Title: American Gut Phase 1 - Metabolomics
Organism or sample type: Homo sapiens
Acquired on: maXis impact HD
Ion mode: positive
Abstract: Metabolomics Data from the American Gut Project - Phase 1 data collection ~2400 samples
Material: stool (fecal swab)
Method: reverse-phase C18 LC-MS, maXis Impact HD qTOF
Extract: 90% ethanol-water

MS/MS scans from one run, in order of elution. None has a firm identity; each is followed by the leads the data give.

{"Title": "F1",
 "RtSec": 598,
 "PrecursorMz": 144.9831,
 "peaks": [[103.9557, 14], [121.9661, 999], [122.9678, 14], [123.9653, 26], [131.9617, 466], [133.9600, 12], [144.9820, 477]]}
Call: Reads as inorganic or metal-containing ion. (p = 0.80)

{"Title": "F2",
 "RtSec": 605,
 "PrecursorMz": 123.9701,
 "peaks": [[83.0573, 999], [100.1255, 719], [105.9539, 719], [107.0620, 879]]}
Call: Reads as inorganic or metal-containing ion. This scan alone may not settle the call. (p = 0.63)

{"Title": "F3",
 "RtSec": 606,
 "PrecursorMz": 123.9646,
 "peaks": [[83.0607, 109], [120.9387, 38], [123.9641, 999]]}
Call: Reads as inorganic or metal-containing ion. This scan alone may not settle the call. (p = 0.73)
